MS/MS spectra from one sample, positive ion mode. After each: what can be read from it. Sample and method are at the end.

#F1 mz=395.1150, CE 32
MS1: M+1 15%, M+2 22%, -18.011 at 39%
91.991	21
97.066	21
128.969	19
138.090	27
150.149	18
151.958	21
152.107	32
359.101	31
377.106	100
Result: Mass differences fit H2O to 377.106. Fragments with one fitting formula: 152.107 C9H14NO+. No formula scored well. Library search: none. Elutes at 8.1 min.

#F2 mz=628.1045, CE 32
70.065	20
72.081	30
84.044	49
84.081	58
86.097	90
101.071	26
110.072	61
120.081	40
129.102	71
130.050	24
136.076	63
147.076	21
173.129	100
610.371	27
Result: Fragments with one fitting formula: 173.129 C8H17N2O2+, 147.076 C5H11N2O3+, 136.076 C8H10NO+, 130.050 C5H8NO3+, 129.102 C6H13N2O+, 120.081 C8H10N+, 110.072 C5H8N3+, 101.071 C4H9N2O+, 86.097 C5H12N+, 84.081 C5H10N+, 84.044 C4H6NO+, 72.081 C4H10N+, 70.065 C4H8N+. Often a marker: 136.076 (tyrosine immonium), 120.081 (phenylalanine immonium), 110.072 (histidine immonium); isomers are possible. Ranked ion formulas (unconfirmed): C19H28N5O15P2+ (score 0.13, explains 96%). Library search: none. The spectrum may be mixed. Elutes at 7.8 min.

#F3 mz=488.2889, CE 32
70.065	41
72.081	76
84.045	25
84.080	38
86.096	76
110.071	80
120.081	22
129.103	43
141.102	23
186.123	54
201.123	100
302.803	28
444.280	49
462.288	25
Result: Fragments with one fitting formula: 120.081 C8H10N+, 110.071 C5H8N3+, 86.096 C5H12N+, 84.080 C5H10N+, 84.045 C4H6NO+, 72.081 C4H10N+, 70.065 C4H8N+. Often a marker: 120.081 (phenylalanine immonium), 110.071 (histidine immonium), 86.096 (leucine or isoleucine immonium); isomers are possible. No formula scored well. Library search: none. The spectrum may be mixed. Elutes at 7.8 min.

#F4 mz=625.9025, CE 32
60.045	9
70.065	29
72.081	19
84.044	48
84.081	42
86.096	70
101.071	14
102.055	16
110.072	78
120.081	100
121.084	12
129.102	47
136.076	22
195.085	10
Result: Fragments with one fitting formula: 136.076 C8H10NO+, 129.102 C6H13N2O+, 120.081 C8H10N+, 110.072 C5H8N3+, 102.055 C4H8NO2+, 101.071 C4H9N2O+, 86.096 C5H12N+, 84.081 C5H10N+, 84.044 C4H6NO+, 72.081 C4H10N+, 70.065 C4H8N+, 60.045 C2H6NO+. Often a marker: 136.076 (tyrosine immonium), 120.081 (phenylalanine immonium), 110.072 (histidine immonium); isomers are possible. No formula scored well. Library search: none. The spectrum may be mixed. Elutes at 7.8 min.

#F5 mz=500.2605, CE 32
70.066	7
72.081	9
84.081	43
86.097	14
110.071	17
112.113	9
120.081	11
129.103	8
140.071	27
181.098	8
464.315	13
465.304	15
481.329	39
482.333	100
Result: Fragments with one fitting formula: 140.071 C7H10NO2+, 129.103 C6H13N2O+, 120.081 C8H10N+, 112.113 C7H14N+, 110.071 C5H8N3+, 86.097 C5H12N+, 84.081 C5H10N+, 72.081 C4H10N+. Often a marker: 110.071 (histidine immonium), 84.081 (lysine or pipecolate immonium); isomers are possible. No formula scored well. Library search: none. The spectrum may be mixed. Elutes at 7.8 min.

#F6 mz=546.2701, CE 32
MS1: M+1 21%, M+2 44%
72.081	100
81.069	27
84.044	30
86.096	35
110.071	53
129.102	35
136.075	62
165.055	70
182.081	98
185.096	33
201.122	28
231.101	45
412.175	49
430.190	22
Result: Fragments with one fitting formula: 136.075 C8H10NO+, 129.102 C6H13N2O+, 110.071 C5H8N3+, 86.096 C5H12N+, 84.044 C4H6NO+, 72.081 C4H10N+. Often a marker: 136.075 (tyrosine immonium), 110.071 (histidine immonium), 86.096 (leucine or isoleucine immonium); isomers are possible. No formula scored well. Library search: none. Elutes at 8.2 min.

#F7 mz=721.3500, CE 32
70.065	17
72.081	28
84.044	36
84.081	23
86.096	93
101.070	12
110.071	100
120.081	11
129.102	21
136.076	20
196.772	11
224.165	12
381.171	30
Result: Fragments with one fitting formula: 136.076 C8H10NO+, 129.102 C6H13N2O+, 120.081 C8H10N+, 110.071 C5H8N3+, 86.096 C5H12N+, 84.081 C5H10N+, 84.044 C4H6NO+, 72.081 C4H10N+, 70.065 C4H8N+. Often a marker: 136.076 (tyrosine immonium), 110.071 (histidine immonium), 86.096 (leucine or isoleucine immonium); isomers are possible. No formula scored well. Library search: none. The spectrum may be mixed. Elutes at 7.9 min.

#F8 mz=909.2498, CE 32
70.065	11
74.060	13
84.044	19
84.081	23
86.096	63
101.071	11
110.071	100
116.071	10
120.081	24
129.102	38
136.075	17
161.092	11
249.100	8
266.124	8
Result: Fragments with one fitting formula: 161.092 C6H13N2O3+, 129.102 C6H13N2O+, 120.081 C8H10N+, 116.071 C5H10NO2+, 110.071 C5H8N3+, 101.071 C4H9N2O+, 86.096 C5H12N+, 84.081 C5H10N+, 84.044 C4H6NO+, 74.060 C3H8NO+, 70.065 C4H8N+. Often a marker: 120.081 (phenylalanine immonium), 110.071 (histidine immonium), 86.096 (leucine or isoleucine immonium); isomers are possible. No formula scored well. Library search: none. The spectrum may be mixed. Elutes at 7.8 min.

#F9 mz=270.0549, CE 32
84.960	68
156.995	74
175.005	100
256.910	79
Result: Ion formula probably C10H12N3O4S+. (p = 0.54). Elutes at 8.2 min.
Peak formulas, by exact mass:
  m/z 175.005 C6H7O4S+ loss of C4H5N3
  m/z 156.995 C6H5O3S+
Ranked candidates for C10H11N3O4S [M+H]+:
  Sulfamethoxazole hydroxylamine, Cc1cc(NS(=O)(=O)c2ccc(NO)cc2)no1 0.11
  something else 0.89

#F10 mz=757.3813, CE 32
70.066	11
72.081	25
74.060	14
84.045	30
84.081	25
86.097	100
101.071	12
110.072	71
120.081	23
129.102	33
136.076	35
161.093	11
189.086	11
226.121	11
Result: Fragments with one fitting formula: 161.093 C6H13N2O3+, 136.076 C8H10NO+, 129.102 C6H13N2O+, 120.081 C8H10N+, 110.072 C5H8N3+, 101.071 C4H9N2O+, 86.097 C5H12N+, 84.081 C5H10N+, 84.045 C4H6NO+, 74.060 C3H8NO+, 72.081 C4H10N+, 70.066 C4H8N+. Often a marker: 136.076 (tyrosine immonium), 120.081 (phenylalanine immonium), 110.072 (histidine immonium); isomers are possible. Ranked ion formulas (unconfirmed): C29H54N10NaO12+ (score 0.14, explains 100%). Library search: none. The spectrum may be mixed. Elutes at 7.8 min.

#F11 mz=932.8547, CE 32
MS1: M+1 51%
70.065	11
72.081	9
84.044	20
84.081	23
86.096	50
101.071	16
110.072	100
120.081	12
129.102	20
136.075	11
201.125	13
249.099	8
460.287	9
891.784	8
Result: Fragments with one fitting formula: 129.102 C6H13N2O+, 120.081 C8H10N+, 110.072 C5H8N3+, 101.071 C4H9N2O+, 86.096 C5H12N+, 84.081 C5H10N+, 84.044 C4H6NO+, 72.081 C4H10N+, 70.065 C4H8N+. Often a marker: 110.072 (histidine immonium), 86.096 (leucine or isoleucine immonium), 84.081 (lysine or pipecolate immonium); isomers are possible. No formula scored well. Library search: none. Elutes at 8.0 min.

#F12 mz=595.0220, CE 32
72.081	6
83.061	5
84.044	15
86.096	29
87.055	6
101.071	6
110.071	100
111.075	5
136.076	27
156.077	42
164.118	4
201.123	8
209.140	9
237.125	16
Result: Fragments with one fitting formula: 156.077 C6H10N3O2+, 136.076 C8H10NO+, 110.071 C5H8N3+, 101.071 C4H9N2O+, 87.055 C3H7N2O+, 86.096 C5H12N+, 84.044 C4H6NO+, 72.081 C4H10N+. Often a marker: 136.076 (tyrosine immonium), 110.071 (histidine immonium), 86.096 (leucine or isoleucine immonium); isomers are possible. No formula scored well. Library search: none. The spectrum may be mixed. Elutes at 7.8 min.

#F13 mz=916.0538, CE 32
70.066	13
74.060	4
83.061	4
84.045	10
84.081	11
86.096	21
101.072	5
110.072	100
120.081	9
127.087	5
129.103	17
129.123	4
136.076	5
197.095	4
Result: Fragments with one fitting formula: 127.087 C6H11N2O+, 120.081 C8H10N+, 110.072 C5H8N3+, 86.096 C5H12N+, 84.081 C5H10N+, 84.045 C4H6NO+, 70.066 C4H8N+. Often a marker: 110.072 (histidine immonium), 86.096 (leucine or isoleucine immonium); isomers are possible. No formula scored well. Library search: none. Elutes at 7.9 min.

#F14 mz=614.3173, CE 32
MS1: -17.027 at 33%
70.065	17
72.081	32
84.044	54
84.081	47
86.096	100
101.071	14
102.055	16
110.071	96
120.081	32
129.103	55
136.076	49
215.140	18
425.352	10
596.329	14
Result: Fragments with one fitting formula: 136.076 C8H10NO+, 129.103 C6H13N2O+, 120.081 C8H10N+, 110.071 C5H8N3+, 102.055 C4H8NO2+, 101.071 C4H9N2O+, 86.096 C5H12N+, 84.081 C5H10N+, 84.044 C4H6NO+, 72.081 C4H10N+, 70.065 C4H8N+. Often a marker: 136.076 (tyrosine immonium), 120.081 (phenylalanine immonium), 110.071 (histidine immonium); isomers are possible. No formula scored well. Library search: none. Elutes at 7.9 min.

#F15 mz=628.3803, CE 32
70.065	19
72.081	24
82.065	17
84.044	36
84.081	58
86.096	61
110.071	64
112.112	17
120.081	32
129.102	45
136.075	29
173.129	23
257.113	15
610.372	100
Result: Ranked ion formulas (unconfirmed): C31H54N3O10+ (score 0.93, explains 86%). The first would be C31H53N3O10 as [M+H]+. Assuming C31H54N3O10+: peaks explained: 610.372 C31H52N3O9+, 257.113 C11H17N2O5+, 173.129 C8H17N2O2+, 136.075 C8H10NO+, 129.102 C6H13N2O+, 120.081 C8H10N+, 112.112 C7H14N+, 110.071 C5H8N3+, 86.096 C5H12N+, 84.081 C5H10N+, 84.044 C4H6NO+, 82.065 C5H8N+, 72.081 C4H10N+, 70.065 C4H8N+. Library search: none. The spectrum may be mixed. Elutes at 7.8 min.

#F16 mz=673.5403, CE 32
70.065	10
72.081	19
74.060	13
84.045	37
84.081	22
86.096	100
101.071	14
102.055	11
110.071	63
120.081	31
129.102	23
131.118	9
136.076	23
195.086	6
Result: Fragments with one fitting formula: 136.076 C8H10NO+, 131.118 C6H15N2O+, 129.102 C6H13N2O+, 120.081 C8H10N+, 110.071 C5H8N3+, 102.055 C4H8NO2+, 101.071 C4H9N2O+, 86.096 C5H12N+, 84.081 C5H10N+, 84.045 C4H6NO+, 74.060 C3H8NO+, 72.081 C4H10N+, 70.065 C4H8N+. Often a marker: 136.076 (tyrosine immonium), 120.081 (phenylalanine immonium), 110.071 (histidine immonium); isomers are possible. No formula scored well. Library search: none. The spectrum may be mixed. Elutes at 7.8 min.

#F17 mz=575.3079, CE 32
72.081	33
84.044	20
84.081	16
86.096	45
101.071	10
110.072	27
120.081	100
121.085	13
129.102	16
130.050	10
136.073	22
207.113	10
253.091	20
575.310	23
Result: Fragments with one fitting formula: 130.050 C5H8NO3+, 129.102 C6H13N2O+, 120.081 C8H10N+, 110.072 C5H8N3+, 101.071 C4H9N2O+, 86.096 C5H12N+, 84.081 C5H10N+, 84.044 C4H6NO+, 72.081 C4H10N+. Often a marker: 120.081 (phenylalanine immonium), 110.072 (histidine immonium), 86.096 (leucine or isoleucine immonium); isomers are possible. Ranked ion formulas (unconfirmed): C29H43N4O8+ (score 0.45, explains 97%). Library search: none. The spectrum may be mixed. Elutes at 8.0 min.

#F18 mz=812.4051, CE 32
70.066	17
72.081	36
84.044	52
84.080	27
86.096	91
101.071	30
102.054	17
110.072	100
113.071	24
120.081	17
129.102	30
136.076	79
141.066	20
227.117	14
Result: Fragments with one fitting formula: 141.066 C6H9N2O2+, 136.076 C8H10NO+, 129.102 C6H13N2O+, 120.081 C8H10N+, 113.071 C5H9N2O+, 110.072 C5H8N3+, 102.054 C4H8NO2+, 101.071 C4H9N2O+, 86.096 C5H12N+, 84.080 C5H10N+, 84.044 C4H6NO+, 72.081 C4H10N+, 70.066 C4H8N+. Often a marker: 136.076 (tyrosine immonium), 120.081 (phenylalanine immonium), 110.072 (histidine immonium); isomers are possible. No formula scored well. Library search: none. The spectrum may be mixed. Elutes at 8.2 min.

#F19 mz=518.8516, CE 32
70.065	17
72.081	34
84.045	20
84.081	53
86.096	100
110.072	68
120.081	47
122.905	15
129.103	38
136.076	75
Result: Fragments with one fitting formula: 129.103 C6H13N2O+, 120.081 C8H10N+, 110.072 C5H8N3+, 86.096 C5H12N+, 84.081 C5H10N+, 84.045 C4H6NO+, 72.081 C4H10N+, 70.065 C4H8N+. Often a marker: 120.081 (phenylalanine immonium), 110.072 (histidine immonium), 86.096 (leucine or isoleucine immonium); isomers are possible. No formula scored well. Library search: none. The spectrum may be mixed. Elutes at 7.8 min.

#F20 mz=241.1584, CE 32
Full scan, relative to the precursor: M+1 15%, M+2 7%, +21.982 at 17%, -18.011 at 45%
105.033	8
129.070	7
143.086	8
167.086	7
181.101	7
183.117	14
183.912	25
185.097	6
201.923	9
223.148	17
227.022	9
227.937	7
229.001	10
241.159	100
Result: Ion formula C17H21O+; adduct and structure open. May be an in-source fragment. (p = 0.93). Elutes at 8.1 min.
Peak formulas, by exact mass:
  m/z 241.159 precursor
  m/z 223.148 C17H19+ loss of H2O
  m/z 185.097 C13H13O+ loss of C4H8
  m/z 183.117 C14H15+ loss of C3H6O
  m/z 181.101 C14H13+ loss of C3H8O
  m/z 167.086 C13H11+ loss of C4H10O
  m/z 143.086 C11H11+ loss of C6H10O
  m/z 129.070 C10H9+
  m/z 105.033 C7H5O+

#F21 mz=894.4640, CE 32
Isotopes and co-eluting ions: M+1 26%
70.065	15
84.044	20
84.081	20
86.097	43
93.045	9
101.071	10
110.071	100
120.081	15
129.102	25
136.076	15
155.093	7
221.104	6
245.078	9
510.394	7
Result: Fragments with one fitting formula: 155.093 C6H11N4O+, 136.076 C8H10NO+, 120.081 C8H10N+, 110.071 C5H8N3+, 101.071 C4H9N2O+, 93.045 C5H5N2+, 86.097 C5H12N+, 84.081 C5H10N+, 84.044 C4H6NO+, 70.065 C4H8N+. Often a marker: 120.081 (phenylalanine immonium), 110.071 (histidine immonium), 86.097 (leucine or isoleucine immonium); isomers are possible. No formula scored well. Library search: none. Elutes at 8.1 min.

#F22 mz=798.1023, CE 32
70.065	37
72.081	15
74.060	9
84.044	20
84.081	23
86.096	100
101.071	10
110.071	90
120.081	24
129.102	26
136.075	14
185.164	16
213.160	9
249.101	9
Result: Fragments with one fitting formula: 136.075 C8H10NO+, 129.102 C6H13N2O+, 120.081 C8H10N+, 110.071 C5H8N3+, 101.071 C4H9N2O+, 86.096 C5H12N+, 84.081 C5H10N+, 84.044 C4H6NO+, 74.060 C3H8NO+, 72.081 C4H10N+, 70.065 C4H8N+. Often a marker: 120.081 (phenylalanine immonium), 110.071 (histidine immonium), 86.096 (leucine or isoleucine immonium); isomers are possible. No formula scored well. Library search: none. The spectrum may be mixed. Elutes at 7.8 min.

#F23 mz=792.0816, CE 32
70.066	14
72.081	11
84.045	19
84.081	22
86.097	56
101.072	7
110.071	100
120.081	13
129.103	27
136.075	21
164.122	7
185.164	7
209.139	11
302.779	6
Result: Fragments with one fitting formula: 129.103 C6H13N2O+, 120.081 C8H10N+, 110.071 C5H8N3+, 86.097 C5H12N+, 84.081 C5H10N+, 84.045 C4H6NO+, 72.081 C4H10N+, 70.066 C4H8N+. Often a marker: 110.071 (histidine immonium), 86.097 (leucine or isoleucine immonium), 84.081 (lysine or pipecolate immonium); isomers are possible. No formula scored well. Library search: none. The spectrum may be mixed. Elutes at 7.9 min.

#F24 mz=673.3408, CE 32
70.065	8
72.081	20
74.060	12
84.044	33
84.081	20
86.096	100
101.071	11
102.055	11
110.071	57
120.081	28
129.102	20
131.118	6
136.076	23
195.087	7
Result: Fragments with one fitting formula: 136.076 C8H10NO+, 131.118 C6H15N2O+, 129.102 C6H13N2O+, 120.081 C8H10N+, 110.071 C5H8N3+, 102.055 C4H8NO2+, 101.071 C4H9N2O+, 86.096 C5H12N+, 84.081 C5H10N+, 84.044 C4H6NO+, 74.060 C3H8NO+, 72.081 C4H10N+, 70.065 C4H8N+. Often a marker: 136.076 (tyrosine immonium), 120.081 (phenylalanine immonium), 110.071 (histidine immonium); isomers are possible. No formula scored well. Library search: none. The spectrum may be mixed. Elutes at 7.8 min.

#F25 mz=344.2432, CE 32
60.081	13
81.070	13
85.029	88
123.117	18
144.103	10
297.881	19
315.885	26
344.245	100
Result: A weak lead: CAR 11:1;O, C18H33NO5, [M+H]+. (p = 0.72) The spectrum may be mixed. Elutes at 8.2 min.
Peak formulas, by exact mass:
  m/z 344.245 precursor
  m/z 144.103 C7H14NO2+
  m/z 123.117 C9H15+
  m/z 85.029 C4H5O2+
  m/z 81.070 C6H9+
  m/z 60.081 C3H10N+

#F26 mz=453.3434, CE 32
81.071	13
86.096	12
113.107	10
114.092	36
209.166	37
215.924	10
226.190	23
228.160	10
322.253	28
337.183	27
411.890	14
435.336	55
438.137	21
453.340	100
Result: Fragments with one fitting formula: 114.092 C6H12NO+, 113.107 C6H13N2+, 86.096 C5H12N+. Often a marker: 86.096 (leucine or isoleucine immonium); isomers are possible. No formula scored well. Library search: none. The spectrum may be mixed. Elutes at 8.2 min.

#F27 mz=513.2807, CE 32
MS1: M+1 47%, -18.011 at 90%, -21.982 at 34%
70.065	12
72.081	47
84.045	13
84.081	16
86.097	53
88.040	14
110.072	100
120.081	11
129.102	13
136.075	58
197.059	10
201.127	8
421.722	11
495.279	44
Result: Fragments with one fitting formula: 129.102 C6H13N2O+, 120.081 C8H10N+, 88.040 C3H6NO2+, 86.097 C5H12N+, 84.081 C5H10N+, 84.045 C4H6NO+, 72.081 C4H10N+, 70.065 C4H8N+. Often a marker: 86.097 (leucine or isoleucine immonium), 84.081 (lysine or pipecolate immonium); isomers are possible. No formula scored well. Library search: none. Elutes at 7.8 min.

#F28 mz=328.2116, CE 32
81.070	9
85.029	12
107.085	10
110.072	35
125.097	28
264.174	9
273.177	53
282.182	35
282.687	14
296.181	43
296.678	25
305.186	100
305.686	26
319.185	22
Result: Ion formula probably C17H30NO5+. This ion alone may not settle the call. Much of the strong signal is not assigned to this ion. The spectrum may be mixed. Elutes at 8.0 min.

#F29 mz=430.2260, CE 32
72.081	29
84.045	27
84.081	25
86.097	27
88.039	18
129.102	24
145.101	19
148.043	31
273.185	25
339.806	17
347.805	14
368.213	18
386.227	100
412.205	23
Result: Fragments with one fitting formula: 145.101 C11H13+, 129.102 C6H13N2O+, 88.039 C3H6NO2+, 86.097 C5H12N+, 84.081 C5H10N+, 84.045 C4H6NO+, 72.081 C4H10N+. Often a marker: 86.097 (leucine or isoleucine immonium), 84.081 (lysine or pipecolate immonium), 84.045 (glutamate or glutamine fragment); isomers are possible. No formula scored well. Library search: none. Elutes at 7.8 min.

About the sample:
Source: Homo sapiens
Instrument: Thermo Q Exactive HF-X Orbitrap
Study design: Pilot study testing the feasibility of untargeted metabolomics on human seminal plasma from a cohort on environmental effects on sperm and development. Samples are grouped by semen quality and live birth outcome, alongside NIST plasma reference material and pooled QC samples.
This injection: clinical group: normal semen quality; material: seminal plasma; birth outcome: Not-live birth; seminal quality: NSQ
Project: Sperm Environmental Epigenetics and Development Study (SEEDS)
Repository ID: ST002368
